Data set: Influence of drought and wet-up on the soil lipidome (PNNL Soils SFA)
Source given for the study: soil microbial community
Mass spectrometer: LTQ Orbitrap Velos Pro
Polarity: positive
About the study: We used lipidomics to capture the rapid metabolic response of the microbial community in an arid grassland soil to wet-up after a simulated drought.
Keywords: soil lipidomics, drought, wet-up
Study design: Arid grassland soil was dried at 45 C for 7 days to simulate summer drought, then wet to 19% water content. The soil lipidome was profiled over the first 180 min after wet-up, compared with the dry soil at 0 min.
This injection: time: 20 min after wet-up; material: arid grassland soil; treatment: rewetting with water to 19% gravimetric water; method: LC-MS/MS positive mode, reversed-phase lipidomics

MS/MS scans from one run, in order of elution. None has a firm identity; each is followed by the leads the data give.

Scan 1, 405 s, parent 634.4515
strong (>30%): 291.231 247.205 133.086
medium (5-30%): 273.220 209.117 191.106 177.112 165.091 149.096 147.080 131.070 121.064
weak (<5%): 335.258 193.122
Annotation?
Tentatively Nonoxynol-9, CCCCCCCCCc1ccc(OCCOCCOCCOCCOCCOCCOCCOCCOCCO)cc1 (C33H60O10, [M+NH4]+). Class: Phenol ethers. (p = 0.52).
Peaks:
m/z 121.064 C8H9O+
m/z 131.070 C6H11O3+
m/z 133.086 C6H13O3+
m/z 147.080 C10H11O+
m/z 149.096 C10H13O+
m/z 165.091 C10H13O2+
m/z 177.112 C8H17O4+
m/z 191.106 C12H15O2+
m/z 193.122 C12H17O2+
m/z 209.117 C12H17O3+
m/z 247.205 C17H27O+
m/z 273.220 C19H29O+
m/z 291.231 C19H31O2+
m/z 335.258 C21H35O3+
Chance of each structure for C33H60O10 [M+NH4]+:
Nonoxynol-9, CCCCCCCCCc1ccc(OCCOCCOCCOCCOCCOCCOCCOCCOCCO)cc1: 0.52
CCC(C)CCC(CC)c1ccc(OCCOCCOCCOCCOCCOCCOCCOCCOCCO)cc1: 0.07
CCC(C)CC(C)(CC)c1ccc(OCCOCCOCCOCCOCCOCCOCCOCCOCCO)cc1: 0.06
CCCCCCC(C)(C)c1ccc(OCCOCCOCCOCCOCCOCCOCCOCCOCCO)cc1: 0.05
something else: 0.30

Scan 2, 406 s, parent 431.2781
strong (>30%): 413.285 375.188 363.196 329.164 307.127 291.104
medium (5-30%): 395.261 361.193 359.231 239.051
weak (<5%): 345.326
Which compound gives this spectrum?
The ion is C26H39O5+. This scan alone may not settle the call. Much of the strong signal is not assigned to this ion.

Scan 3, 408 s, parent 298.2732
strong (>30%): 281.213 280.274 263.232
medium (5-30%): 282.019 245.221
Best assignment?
The ion is C18H36NO2+. This scan alone may not settle the call. Much of the strong signal is not assigned to this ion.
